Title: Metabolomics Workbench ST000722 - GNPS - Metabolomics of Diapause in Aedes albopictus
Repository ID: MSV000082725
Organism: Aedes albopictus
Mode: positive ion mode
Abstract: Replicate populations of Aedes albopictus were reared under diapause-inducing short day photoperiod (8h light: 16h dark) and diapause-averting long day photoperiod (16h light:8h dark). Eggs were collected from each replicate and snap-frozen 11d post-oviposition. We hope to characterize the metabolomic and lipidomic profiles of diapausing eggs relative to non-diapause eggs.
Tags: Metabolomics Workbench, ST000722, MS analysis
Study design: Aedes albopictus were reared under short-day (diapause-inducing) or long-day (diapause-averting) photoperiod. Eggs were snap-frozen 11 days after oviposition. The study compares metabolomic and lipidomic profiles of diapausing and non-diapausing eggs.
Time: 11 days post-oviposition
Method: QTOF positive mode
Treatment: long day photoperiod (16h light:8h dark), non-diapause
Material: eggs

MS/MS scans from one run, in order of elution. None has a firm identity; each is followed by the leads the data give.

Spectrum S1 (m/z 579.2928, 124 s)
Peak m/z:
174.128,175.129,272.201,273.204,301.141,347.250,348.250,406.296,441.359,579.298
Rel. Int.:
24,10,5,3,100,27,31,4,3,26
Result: Tentative composition C32H44NaO8+. Confidence 0.71.

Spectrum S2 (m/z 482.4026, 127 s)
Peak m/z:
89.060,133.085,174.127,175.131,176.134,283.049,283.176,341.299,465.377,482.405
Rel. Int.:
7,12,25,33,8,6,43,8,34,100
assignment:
-,-,C12H16N+,-,-,-,C12H27O7+,-,C25H53O7+ (NH3 lost),C25H56NO7+ (precursor)
Result: Tentative composition C25H56NO7+. This scan alone may not settle the call. Confidence 0.84.

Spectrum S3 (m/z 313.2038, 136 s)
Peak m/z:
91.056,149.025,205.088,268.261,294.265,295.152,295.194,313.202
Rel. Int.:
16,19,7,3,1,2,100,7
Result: Mass differences fit H2O to 295.194. Formula candidates: C16H30N2O2P+ (score 0.46, explains 58%).

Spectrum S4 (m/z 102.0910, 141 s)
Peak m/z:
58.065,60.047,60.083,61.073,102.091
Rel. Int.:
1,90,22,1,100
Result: Tentative composition C5H12NO+.

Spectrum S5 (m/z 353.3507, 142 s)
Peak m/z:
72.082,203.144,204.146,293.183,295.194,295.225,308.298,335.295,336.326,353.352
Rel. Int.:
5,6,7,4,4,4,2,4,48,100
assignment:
-,-,-,-,-,-,-,-,C22H42NO+ (NH3 lost),C22H45N2O+ (precursor)
Result: Likely the lipid FA 18:1 amide of putrescine (C22H44N2O, [M+H]+). Confidence 0.76.

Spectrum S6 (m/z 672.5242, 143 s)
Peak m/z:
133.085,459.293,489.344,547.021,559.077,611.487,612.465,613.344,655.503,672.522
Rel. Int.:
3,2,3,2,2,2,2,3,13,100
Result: Ion formula C34H74NO11+; adduct and structure open. This scan alone may not settle the call.

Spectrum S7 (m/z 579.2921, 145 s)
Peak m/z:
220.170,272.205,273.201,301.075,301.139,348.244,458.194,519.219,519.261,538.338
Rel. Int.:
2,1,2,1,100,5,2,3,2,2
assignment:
-,-,-,-,C16H22NaO4+,-,-,-,-,-
Result: Ion formula C32H44NaO8+; adduct and structure open. This scan alone may not settle the call. Confidence 0.94.

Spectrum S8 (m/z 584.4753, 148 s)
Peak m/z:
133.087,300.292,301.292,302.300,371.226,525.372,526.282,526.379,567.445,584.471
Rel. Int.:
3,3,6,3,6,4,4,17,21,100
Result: Ion formula C30H66NO9+; adduct and structure open. This scan alone may not settle the call.

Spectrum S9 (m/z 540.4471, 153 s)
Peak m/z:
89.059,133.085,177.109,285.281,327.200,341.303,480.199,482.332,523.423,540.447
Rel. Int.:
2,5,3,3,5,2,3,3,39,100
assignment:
-,-,-,-,C14H31O8+,-,-,-,C28H59O8+ (NH3 lost),C28H62NO8+ (precursor)
Result: [M+NH4]+ of C28H58O8; a weak lead is CCCCCCCCCCCCCCOCCOCCOCCOCCOCCOCCOCCO or something close to it. Class: Organooxygen compounds. This scan alone may not settle the call. Confidence 0.59.
Candidates for C28H58O8 [M+NH4]+, with the chance of each: CCCCCCCCCCCCCCOCCOCCOCCOCCOCCOCCOCCO: 59%; something else: 41%

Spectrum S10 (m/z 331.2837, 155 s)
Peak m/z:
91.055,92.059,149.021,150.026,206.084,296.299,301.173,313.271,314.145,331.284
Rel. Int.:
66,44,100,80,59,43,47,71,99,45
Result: Tentative composition C19H39O4+. This scan alone may not settle the call. Some main peaks are unassigned, so the spectrum may be mixed.

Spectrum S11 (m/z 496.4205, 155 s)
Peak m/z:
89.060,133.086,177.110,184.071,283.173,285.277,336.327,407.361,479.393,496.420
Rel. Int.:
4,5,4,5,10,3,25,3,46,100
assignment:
-,-,-,-,C12H27O7+,-,-,-,C26H55O7+ (NH3 lost),C26H58NO7+ (precursor)
Result: Tentative composition C26H58NO7+. Confidence 0.56.
Candidates for C26H54O7 [M+NH4]+, with the chance of each: 3,6,9,12,15,18-Hexaoxadotriacontan-1-ol, CCCCCCCCCCCCCCOCCOCCOCCOCCOCCOCCO: 40%; something else: 60%

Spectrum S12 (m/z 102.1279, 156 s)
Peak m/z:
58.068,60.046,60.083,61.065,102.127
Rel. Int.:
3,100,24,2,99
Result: Tentative composition C6H16N+.

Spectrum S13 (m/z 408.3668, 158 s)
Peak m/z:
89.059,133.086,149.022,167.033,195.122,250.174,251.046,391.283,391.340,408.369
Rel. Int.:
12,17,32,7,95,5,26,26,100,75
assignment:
-,-,-,-,C8H19O5+,-,-,-,C22H47O5+ (NH3 lost),C22H50NO5+ (precursor)
Result: [M+NH4]+ of C22H46O5; a weak lead is 2-[2-[2-(2-tetradecoxyethoxy)ethoxy]ethoxy]ethanol, CCCCCCCCCCCCCCOCCOCCOCCOCCO or something close to it. Class: Organooxygen compounds. Confidence 0.61.
Candidates for C22H46O5 [M+NH4]+, with the chance of each: 2-[2-[2-(2-tetradecoxyethoxy)ethoxy]ethoxy]ethanol, CCCCCCCCCCCCCCOCCOCCOCCOCCO: 61%; something else: 39%

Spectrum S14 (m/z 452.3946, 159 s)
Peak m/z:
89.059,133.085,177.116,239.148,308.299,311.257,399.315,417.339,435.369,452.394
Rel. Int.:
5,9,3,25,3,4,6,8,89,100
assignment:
-,-,-,C10H23O6+,-,-,-,-,C24H51O6+ (NH3 lost),C24H54NO6+ (precursor)
Result: [M+NH4]+ of C24H50O6; a weak lead is CCCCCCCCCCCCCCOCCOCCOCCOCCOCCO or something close to it. This scan alone may not settle the call. Confidence 0.59.
Candidates for C24H50O6 [M+NH4]+, with the chance of each: CCCCCCCCCCCCCCOCCOCCOCCOCCOCCO: 59%; something else: 41%

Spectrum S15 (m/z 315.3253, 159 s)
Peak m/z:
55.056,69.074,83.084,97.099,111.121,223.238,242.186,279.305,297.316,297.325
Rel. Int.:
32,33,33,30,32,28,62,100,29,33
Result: Mass differences fit 2 H2O to 279.305.

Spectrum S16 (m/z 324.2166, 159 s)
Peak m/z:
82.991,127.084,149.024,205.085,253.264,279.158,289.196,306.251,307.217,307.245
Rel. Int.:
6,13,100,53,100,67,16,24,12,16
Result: Tentative composition C18H30NO4+. This scan alone may not settle the call.

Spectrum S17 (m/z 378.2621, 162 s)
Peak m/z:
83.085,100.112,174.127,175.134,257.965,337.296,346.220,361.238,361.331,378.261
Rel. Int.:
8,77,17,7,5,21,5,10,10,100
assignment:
C6H11+,C6H14N+,C12H16N+,-,-,-,-,C22H33O4+ (NH3 lost),-,C22H36NO4+ (precursor)
Result: Ion C22H36NO4+, likely [M+H]+ of C22H35NO4; structure open. This scan alone may not settle the call. Confidence 0.73.

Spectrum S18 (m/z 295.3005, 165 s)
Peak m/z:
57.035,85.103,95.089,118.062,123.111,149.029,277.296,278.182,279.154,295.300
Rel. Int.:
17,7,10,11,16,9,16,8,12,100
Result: Not annotated.

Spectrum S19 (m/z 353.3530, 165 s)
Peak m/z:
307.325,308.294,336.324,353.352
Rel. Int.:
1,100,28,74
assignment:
-,C20H38NO+ (C2H7N lost),C22H42NO+ (NH3 lost),C22H45N2O+ (precursor)
Result: Ion C22H45N2O+, likely [M+H]+ of C22H44N2O; structure open. Confidence 0.76.

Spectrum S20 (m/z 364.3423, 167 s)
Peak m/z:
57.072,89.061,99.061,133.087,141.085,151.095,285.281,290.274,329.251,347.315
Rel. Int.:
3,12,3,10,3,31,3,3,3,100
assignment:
-,-,-,-,-,-,-,-,-,C20H43O4+ (NH3 lost)
Result: Ion C20H46NO4+, likely [M+NH4]+ of C20H42O4; structure open. This scan alone may not settle the call. Confidence 0.86.
Candidates for C20H42O4 [M+NH4]+, with the chance of each: 2-[2-(2-tetradecoxyethoxy)ethoxy]ethanol, CCCCCCCCCCCCCCOCCOCCOCCO: 41%; something else: 59%

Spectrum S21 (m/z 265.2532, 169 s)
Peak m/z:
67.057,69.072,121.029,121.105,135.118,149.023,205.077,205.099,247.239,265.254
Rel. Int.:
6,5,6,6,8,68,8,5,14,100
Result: Tentative composition C18H33O+. Possibly formed in the source.

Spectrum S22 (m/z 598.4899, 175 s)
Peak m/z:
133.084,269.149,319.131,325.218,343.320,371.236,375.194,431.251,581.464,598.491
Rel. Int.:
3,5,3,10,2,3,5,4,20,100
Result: Mass differences fit NH3 to 581.464.

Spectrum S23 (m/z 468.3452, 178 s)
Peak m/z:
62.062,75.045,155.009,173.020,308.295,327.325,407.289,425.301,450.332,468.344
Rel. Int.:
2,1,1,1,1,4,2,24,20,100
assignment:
-,C3H7O2+,-,-,-,C21H43O2+,C21H44O5P+ (C2H7NO lost),C21H46O6P+ (C2H5N lost),C23H49NO5P+ (H2O lost),C23H51NO6P+ (precursor)
Result: Likely the lipid LPE O-18:0 (C23H50NO6P, [M+H]+). Confidence 0.74.

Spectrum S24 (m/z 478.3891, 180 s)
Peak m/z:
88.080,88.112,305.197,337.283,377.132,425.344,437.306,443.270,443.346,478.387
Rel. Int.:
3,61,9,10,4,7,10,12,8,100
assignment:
-,C5H14N+,C18H27NO3+•,-,-,-,-,-,-,C29H52NO4+ (precursor)
Result: Ion formula C29H52NO4+; adduct and structure open. This scan alone may not settle the call. Confidence 0.95.

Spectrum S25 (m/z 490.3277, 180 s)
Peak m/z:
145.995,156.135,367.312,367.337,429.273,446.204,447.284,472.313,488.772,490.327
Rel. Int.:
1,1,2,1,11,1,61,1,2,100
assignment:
-,-,-,-,C21H43NaO5P+ (C2H7NO lost),-,C21H45NaO6P+ (C2H5N lost),-,-,C23H50NNaO6P+ (precursor)
Result: Likely the lipid LPE O-18:0 (C23H50NO6P, [M+Na]+). Confidence 0.82.

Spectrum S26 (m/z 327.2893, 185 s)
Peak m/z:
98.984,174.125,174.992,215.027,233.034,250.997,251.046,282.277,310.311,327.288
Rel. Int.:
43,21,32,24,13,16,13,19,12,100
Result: Tentative composition C20H39O3+. This ion alone may not settle the call.

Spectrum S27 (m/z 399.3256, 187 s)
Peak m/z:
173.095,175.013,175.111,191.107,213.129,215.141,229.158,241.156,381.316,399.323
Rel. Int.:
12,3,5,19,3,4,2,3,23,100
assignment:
C12H13O+,-,C12H15O+,C12H15O2+,-,C15H19O+,C16H21O+,C17H21O+,C27H41O+ (H2O lost),C27H43O2+ (precursor)
Result: Ion C27H43O2+, likely [M+H]+ of C27H42O2; structure open. Class: Steroids and steroid derivatives. Confidence 0.88.
Candidates for C27H42O2 [M+H]+, with the chance of each: CC(C)CCCC(C)C1CCC2C3=C(CCC21C)C1(C)CCC(O)CC1=CC3=O: 44%; CC1=C(C=CC2=CCCC3(C)C2CCC3C(C)CCCC(C)C)CC(O)CC1=O: 6%; something else: 50%

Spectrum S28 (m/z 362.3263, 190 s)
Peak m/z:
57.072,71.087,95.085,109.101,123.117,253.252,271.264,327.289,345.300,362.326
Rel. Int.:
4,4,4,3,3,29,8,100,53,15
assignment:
-,-,C7H11+,-,-,C17H33O+,C17H35O2+ (C3H9NO2 lost),C20H39O3+ (H2O + NH3 lost),C20H41O4+ (NH3 lost),C20H44NO4+ (precursor)
Result: Likely the lipid MG 17:0 (C20H40O4, [M+NH4]+). Confidence 0.83.

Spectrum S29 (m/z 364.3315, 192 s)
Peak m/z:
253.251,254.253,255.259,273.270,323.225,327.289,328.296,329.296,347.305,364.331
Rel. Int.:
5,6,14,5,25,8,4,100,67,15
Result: Mass differences fit NH3 to 347.305. Formula candidates: C22H42N3O+ (score 0.96, explains 47%). The first would be C22H41N3O as [M+H]+. Assuming C22H42N3O+: main product ions: 347.305 C22H39N2O+, 329.296 C22H37N2+, 253.251 C17H33O+.

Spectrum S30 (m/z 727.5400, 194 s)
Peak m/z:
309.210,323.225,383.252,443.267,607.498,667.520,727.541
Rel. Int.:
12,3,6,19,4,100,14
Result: Mass differences fit C2H4O2 to 667.520. Formula candidates: C38H81O8P2+ (score 0.17, explains 100%); C40H76N2O7P+ (score 0.17, explains 100%).

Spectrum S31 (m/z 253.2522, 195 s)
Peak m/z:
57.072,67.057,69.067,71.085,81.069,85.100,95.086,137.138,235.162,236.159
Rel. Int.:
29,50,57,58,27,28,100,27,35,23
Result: Low-mass fragments fit 95.086 C7H11+, 81.069 C6H9+, 71.085 C5H11+.

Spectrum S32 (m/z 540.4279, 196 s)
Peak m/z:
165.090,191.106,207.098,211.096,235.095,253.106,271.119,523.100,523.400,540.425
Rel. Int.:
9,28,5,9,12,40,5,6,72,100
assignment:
C10H13O2+,C12H15O2+,-,C11H15O4+,C13H15O4+,C13H17O5+,-,-,C31H55O6+ (NH3 lost),C31H58NO6+ (precursor)
Result: Tentative composition C31H58NO6+. Confidence 0.69.

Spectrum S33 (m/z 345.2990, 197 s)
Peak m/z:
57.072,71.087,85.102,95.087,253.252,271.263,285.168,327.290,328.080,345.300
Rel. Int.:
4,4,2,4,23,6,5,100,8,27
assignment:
-,-,-,-,C17H33O+ (C3H8O3 lost),C17H35O2+ (C3H6O2 lost),-,C20H39O3+ (H2O lost),-,C20H41O4+ (precursor)
Result: A weak lead: MG 17:0, C20H40O4, [M+H]+. Confidence 0.62.

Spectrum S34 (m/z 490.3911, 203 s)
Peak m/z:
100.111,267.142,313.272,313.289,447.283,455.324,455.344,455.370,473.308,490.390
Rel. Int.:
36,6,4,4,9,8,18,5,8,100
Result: Tentative composition C30H52NO4+.
